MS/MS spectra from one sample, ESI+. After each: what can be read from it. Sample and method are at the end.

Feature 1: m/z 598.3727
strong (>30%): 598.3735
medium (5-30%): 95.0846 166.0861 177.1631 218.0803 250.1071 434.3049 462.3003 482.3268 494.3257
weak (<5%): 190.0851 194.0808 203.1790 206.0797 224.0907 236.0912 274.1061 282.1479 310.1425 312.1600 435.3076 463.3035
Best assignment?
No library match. Formula candidates: C35H52NO7+ 0.24. Retention time: 13.7 min.

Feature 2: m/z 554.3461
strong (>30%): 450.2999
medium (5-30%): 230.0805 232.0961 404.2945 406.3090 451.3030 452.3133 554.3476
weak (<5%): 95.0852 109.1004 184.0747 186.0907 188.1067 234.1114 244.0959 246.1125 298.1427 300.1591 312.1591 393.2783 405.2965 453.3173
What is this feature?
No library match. Formula candidates: C26H53NO9P+ 0.25; C33H48NO6+ 0.20. Retention time: 13.7 min.

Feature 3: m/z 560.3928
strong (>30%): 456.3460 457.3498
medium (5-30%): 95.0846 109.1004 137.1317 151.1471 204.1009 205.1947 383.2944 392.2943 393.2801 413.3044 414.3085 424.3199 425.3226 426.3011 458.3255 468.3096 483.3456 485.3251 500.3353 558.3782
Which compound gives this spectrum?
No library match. Formula: undetermined. Small ions: 109.1004 C8H13+. Retention time: 13.8 min.

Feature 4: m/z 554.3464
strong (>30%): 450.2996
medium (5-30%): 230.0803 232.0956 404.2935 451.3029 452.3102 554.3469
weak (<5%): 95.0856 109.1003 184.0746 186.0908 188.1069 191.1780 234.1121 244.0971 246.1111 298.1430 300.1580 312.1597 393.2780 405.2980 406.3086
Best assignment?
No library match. Formula candidates: C33H48NO6+ 0.31; C26H53NO9P+ 0.25. Retention time: 13.8 min.

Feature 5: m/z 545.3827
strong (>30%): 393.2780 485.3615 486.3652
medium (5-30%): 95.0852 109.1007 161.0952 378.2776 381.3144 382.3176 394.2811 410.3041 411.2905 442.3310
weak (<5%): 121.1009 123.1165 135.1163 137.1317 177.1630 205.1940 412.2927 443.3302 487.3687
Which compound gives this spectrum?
Likely formula C33H52O6 ([M+H]+, ion C33H53O6+). Retention time: 13.8 min.
Peak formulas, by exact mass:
  95.0852 C7H11+
  109.1007 C8H13+
  161.0952 C11H13O+
  177.1630 C13H21+
  381.3144 C27H41O+
  411.2905 C27H39O3+
  443.3302 C32H43O+
  485.3615 C31H49O4+ loss of C2H4O2

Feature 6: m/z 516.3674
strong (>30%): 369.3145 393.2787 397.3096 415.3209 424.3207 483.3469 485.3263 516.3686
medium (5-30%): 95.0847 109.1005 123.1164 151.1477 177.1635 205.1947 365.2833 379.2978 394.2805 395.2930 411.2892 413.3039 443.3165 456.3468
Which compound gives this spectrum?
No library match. Formula candidates: C31H50NO5+ 0.82. Assuming C31H50NO5+: peaks explained: 485.3263 C30H45O5+, 456.3468 C29H46NO3+, 443.3165 C28H43O4+, 424.3207 C28H42NO2+, 415.3209 C27H43O3+, 413.3039 C27H41O3+, 411.2892 C27H39O3+, 397.3096 C27H41O2+, 395.2930 C27H39O2+, 379.2978 C27H39O+, 369.3145 C26H41O+, 365.2833 C26H37O+, 177.1635 C13H21+, 109.1005 C8H13+, 95.0847 C7H11+. Losses from the precursor: CH5N to 485.3263, C2H4O2 to 456.3468. Retention time: 13.8 min.

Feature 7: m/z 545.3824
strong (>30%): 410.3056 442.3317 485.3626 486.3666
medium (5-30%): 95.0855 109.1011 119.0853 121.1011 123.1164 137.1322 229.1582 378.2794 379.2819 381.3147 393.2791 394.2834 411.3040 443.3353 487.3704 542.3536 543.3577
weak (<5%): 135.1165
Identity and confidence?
Likely formula C33H52O6 ([M+H]+, ion C33H53O6+). Retention time: 13.8 min.

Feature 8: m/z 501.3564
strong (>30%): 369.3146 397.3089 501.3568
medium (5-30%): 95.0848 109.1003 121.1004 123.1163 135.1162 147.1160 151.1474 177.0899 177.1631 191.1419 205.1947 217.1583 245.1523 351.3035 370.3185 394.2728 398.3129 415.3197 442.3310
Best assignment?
Tentatively CCC1(C)CCCC2(C)C1CCC1(C)C2CC(OC(=O)CC(C)O)C2(C)C3=C(CCC12)C(C)OC3=O or a related isomer (C31H48O5, [M+H]+). Class: Prenol lipids. Retention time: 13.8 min.
Peak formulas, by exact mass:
  95.0848 C7H11+
  109.1003 C8H13+
  147.1160 C11H15+
  177.0899 C11H13O2+
  177.1631 C13H21+
  191.1419 C13H19O+
  217.1583 C15H21O+
  245.1523 C16H21O2+
  351.3035 C26H39+
  369.3146 C26H41O+
  397.3089 C27H41O2+
  415.3197 C27H43O3+ loss of C4H6O2
  501.3568 precursor
Structure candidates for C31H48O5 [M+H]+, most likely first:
  CCC1(C)CCCC2(C)C1CCC1(C)C2CC(OC(=O)CC(C)O)C2(C)C3=C(CCC12)C(C)OC3=O 28%
  not listed 72%

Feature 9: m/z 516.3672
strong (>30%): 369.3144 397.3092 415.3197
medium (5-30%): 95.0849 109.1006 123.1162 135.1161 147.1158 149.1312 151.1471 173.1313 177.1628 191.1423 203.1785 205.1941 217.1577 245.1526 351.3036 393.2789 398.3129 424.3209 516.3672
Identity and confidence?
Ion formula probably C31H50NO5+. Retention time: 13.9 min.
Peak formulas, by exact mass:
  95.0849 C7H11+
  109.1006 C8H13+
  147.1158 C11H15+
  149.1312 C11H17+
  173.1313 C13H17+
  177.1628 C13H21+
  191.1423 C13H19O+
  203.1785 C15H23+
  217.1577 C15H21O+
  245.1526 C16H21O2+
  351.3036 C26H39+
  369.3144 C26H41O+
  397.3092 C27H41O2+
  415.3197 C27H43O3+
  424.3209 C28H42NO2+ loss of C3H8O3
  516.3672 precursor

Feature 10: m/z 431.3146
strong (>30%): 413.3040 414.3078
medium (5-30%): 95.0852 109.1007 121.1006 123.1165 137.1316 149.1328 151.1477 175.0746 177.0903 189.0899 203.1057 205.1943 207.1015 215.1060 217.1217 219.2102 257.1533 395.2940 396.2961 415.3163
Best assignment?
Likely formula C27H42O4 ([M+H]+, ion C27H43O4+). Retention time: 13.9 min.
Peak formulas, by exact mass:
  95.0852 C7H11+
  109.1007 C8H13+
  149.1328 C11H17+
  175.0746 C11H11O2+
  177.0903 C11H13O2+
  189.0899 C12H13O2+
  203.1057 C13H15O2+
  207.1015 C12H15O3+
  215.1060 C14H15O2+
  217.1217 C14H17O2+
  219.2102 C16H27+
  257.1533 C17H21O2+
  395.2940 C27H39O2+ loss of 2 H2O
  413.3040 C27H41O3+ loss of H2O

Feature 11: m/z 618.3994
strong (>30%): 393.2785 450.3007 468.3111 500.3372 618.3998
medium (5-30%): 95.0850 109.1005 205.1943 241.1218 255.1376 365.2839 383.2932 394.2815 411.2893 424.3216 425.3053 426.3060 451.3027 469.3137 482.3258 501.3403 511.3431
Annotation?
Likely formula C35H55NO8 ([M+H]+, ion C35H56NO8+). Retention time: 13.9 min.
Peak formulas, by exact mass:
  95.0850 C7H11+
  109.1005 C8H13+
  241.1218 C16H17O2+
  255.1376 C17H19O2+
  365.2839 C26H37O+
  383.2932 C26H39O2+
  393.2785 C27H37O2+
  411.2893 C27H39O3+
  424.3216 C28H42NO2+
  425.3053 C28H41O3+
  468.3111 C29H42NO4+
  482.3258 C30H44NO4+
  500.3372 C30H46NO5+
  511.3431 C32H47O5+
  618.3998 precursor

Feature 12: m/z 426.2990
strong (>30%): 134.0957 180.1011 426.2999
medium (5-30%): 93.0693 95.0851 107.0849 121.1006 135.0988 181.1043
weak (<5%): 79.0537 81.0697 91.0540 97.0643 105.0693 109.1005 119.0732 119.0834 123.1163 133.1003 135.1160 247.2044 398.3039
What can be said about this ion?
Likely formula C27H39NO3 ([M+H]+, ion C27H40NO3+). Retention time: 14.0 min.
Peak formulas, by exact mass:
  81.0697 C6H9+
  93.0693 C7H9+
  95.0851 C7H11+
  97.0643 C6H9O+
  107.0849 C8H11+
  109.1005 C8H13+
  134.0957 C9H12N+
  180.1011 C10H14NO2+
  426.2999 precursor
Structure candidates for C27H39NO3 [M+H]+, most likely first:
  Spongidepsin, C#CCCCC1CC(C)CCC(C)CC(C)C(=O)N(C)C(Cc2ccccc2)C(=O)O1 44%
  not listed 56%

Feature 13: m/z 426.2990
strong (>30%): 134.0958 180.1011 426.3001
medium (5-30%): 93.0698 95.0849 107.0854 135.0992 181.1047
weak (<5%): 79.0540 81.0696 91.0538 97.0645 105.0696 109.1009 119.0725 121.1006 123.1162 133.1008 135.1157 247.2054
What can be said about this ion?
Likely formula C27H39NO3 ([M+H]+, ion C27H40NO3+). Retention time: 14.0 min.
Peak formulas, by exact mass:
  81.0696 C6H9+
  93.0698 C7H9+
  95.0849 C7H11+
  97.0645 C6H9O+
  107.0854 C8H11+
  109.1009 C8H13+
  134.0958 C9H12N+
  180.1011 C10H14NO2+
  426.3001 precursor
Structure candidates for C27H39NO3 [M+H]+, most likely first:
  Spongidepsin, C#CCCCC1CC(C)CCC(C)CC(C)C(=O)N(C)C(Cc2ccccc2)C(=O)O1 44%
  not listed 56%

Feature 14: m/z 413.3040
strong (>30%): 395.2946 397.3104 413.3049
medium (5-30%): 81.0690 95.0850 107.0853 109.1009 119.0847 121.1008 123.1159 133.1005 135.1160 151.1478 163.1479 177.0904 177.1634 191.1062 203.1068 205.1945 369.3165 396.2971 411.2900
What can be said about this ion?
Ion formula C27H41O3+; adduct and structure open. Retention time: 14.0 min.
Peak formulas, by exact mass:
  81.0690 C6H9+
  95.0850 C7H11+
  107.0853 C8H11+
  109.1009 C8H13+
  119.0847 C9H11+
  133.1005 C10H13+
  163.1479 C12H19+
  177.0904 C11H13O2+
  177.1634 C13H21+
  191.1062 C12H15O2+
  203.1068 C13H15O2+
  369.3165 C26H41O+ loss of CO2
  395.2946 C27H39O2+ loss of H2O
  413.3049 precursor

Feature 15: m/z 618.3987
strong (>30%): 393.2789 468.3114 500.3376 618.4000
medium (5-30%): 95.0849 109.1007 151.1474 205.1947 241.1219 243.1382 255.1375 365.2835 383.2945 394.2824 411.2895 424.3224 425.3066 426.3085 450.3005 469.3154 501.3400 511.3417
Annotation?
Likely formula C35H55NO8 ([M+H]+, ion C35H56NO8+). Retention time: 14.0 min.
Peak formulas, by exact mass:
  95.0849 C7H11+
  109.1007 C8H13+
  241.1219 C16H17O2+
  243.1382 C16H19O2+
  255.1375 C17H19O2+
  365.2835 C26H37O+
  383.2945 C26H39O2+
  393.2789 C27H37O2+
  411.2895 C27H39O3+
  468.3114 C29H42NO4+
  500.3376 C30H46NO5+
  511.3417 C32H47O5+
  618.4000 precursor

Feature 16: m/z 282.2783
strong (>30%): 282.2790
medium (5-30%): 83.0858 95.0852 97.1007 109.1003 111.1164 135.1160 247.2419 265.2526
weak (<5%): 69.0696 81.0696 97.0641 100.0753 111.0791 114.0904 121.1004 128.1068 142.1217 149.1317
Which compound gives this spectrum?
A weak lead: FA 18:1 amide, C18H35NO, [M+H]+. Retention time: 14.0 min.
Peak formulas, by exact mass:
  69.0696 C5H9+
  81.0696 C6H9+
  83.0858 C6H11+
  95.0852 C7H11+
  97.0641 C6H9O+
  97.1007 C7H13+
  100.0753 C5H10NO+
  109.1003 C8H13+
  111.0791 C7H11O+
  111.1164 C8H15+
  114.0904 C6H12NO+
  128.1068 C7H14NO+
  142.1217 C8H16NO+
  149.1317 C11H17+
  247.2419 C18H31+ loss of H2O + NH3
  265.2526 C18H33O+ loss of NH3
  282.2790 precursor

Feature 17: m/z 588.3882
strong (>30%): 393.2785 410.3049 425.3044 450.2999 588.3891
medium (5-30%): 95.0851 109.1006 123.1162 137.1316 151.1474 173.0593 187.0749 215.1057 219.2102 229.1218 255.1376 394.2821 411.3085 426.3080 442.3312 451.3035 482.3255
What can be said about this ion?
Ion formula probably C34H54NO7+. Retention time: 14.0 min.
Peak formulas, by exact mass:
  95.0851 C7H11+
  109.1006 C8H13+
  173.0593 C11H9O2+
  187.0749 C12H11O2+
  215.1057 C14H15O2+
  219.2102 C16H27+
  229.1218 C15H17O2+
  255.1376 C17H19O2+
  393.2785 C27H37O2+
  410.3049 C27H40NO2+
  425.3044 C28H41O3+
  442.3312 C28H44NO3+
  482.3255 C30H44NO4+
  588.3891 precursor

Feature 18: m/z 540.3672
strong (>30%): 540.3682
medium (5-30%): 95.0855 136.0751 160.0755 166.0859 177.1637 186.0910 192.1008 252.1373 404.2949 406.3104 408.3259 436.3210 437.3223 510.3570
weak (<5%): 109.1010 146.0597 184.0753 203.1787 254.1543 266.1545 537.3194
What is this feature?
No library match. Formula candidates: C33H50NO5+ 0.46. Losses from the precursor: CH2O to 510.3570, C5H8O4 to 408.3259. Small ions: 109.1010 C8H13+, 95.0855 C7H11+. Retention time: 14.0 min.

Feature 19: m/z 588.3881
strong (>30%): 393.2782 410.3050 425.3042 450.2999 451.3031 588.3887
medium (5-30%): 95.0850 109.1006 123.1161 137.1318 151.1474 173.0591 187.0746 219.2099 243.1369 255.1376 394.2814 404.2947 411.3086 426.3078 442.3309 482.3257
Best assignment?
Ion formula probably C34H54NO7+. Retention time: 14.0 min.
Peak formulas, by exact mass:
  95.0850 C7H11+
  109.1006 C8H13+
  173.0591 C11H9O2+
  187.0746 C12H11O2+
  219.2099 C16H27+
  243.1369 C16H19O2+
  255.1376 C17H19O2+
  393.2782 C27H37O2+
  410.3050 C27H40NO2+
  425.3042 C28H41O3+
  442.3309 C28H44NO3+
  482.3257 C30H44NO4+
  588.3887 precursor

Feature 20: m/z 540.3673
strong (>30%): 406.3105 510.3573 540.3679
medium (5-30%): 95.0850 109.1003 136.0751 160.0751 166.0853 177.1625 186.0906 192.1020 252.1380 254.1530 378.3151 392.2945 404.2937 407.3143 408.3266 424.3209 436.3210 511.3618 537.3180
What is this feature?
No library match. Formula candidates: C33H50NO5+ 0.47. Losses from the precursor: CH2O to 510.3573, C5H8O4 to 408.3266, C6H10O5 to 378.3151. Small ions: 95.0850 C7H11+. Retention time: 14.0 min.

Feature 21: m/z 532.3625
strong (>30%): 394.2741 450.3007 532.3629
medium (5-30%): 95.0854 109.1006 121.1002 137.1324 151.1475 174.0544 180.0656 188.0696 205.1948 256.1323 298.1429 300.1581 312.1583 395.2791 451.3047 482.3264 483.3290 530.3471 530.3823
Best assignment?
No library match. Formula: undetermined. Small ions: 109.1006 C8H13+, 95.0854 C7H11+. Retention time: 14.0 min.

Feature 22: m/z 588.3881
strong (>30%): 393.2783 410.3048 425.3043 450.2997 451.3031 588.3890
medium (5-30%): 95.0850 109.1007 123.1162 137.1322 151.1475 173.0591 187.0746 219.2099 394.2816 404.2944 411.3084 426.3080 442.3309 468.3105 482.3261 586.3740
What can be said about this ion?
Ion formula probably C34H54NO7+. Retention time: 14.1 min.
Peak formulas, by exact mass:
  95.0850 C7H11+
  109.1007 C8H13+
  173.0591 C11H9O2+
  187.0746 C12H11O2+
  219.2099 C16H27+
  393.2783 C27H37O2+
  410.3048 C27H40NO2+
  425.3043 C28H41O3+
  442.3309 C28H44NO3+
  468.3105 C29H42NO4+
  482.3261 C30H44NO4+
  588.3890 precursor

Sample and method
Source: Mycale (sponge)
Study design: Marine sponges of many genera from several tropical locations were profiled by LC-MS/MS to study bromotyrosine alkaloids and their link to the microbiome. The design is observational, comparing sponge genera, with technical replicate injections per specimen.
Run details: material: frozen sponge tissue; extract: dichloromethane-methanol (1:1); setting: Solomon Islands; method: C18 reversed phase, positive ESI, Bruker ImpactII Qq-TOF
Data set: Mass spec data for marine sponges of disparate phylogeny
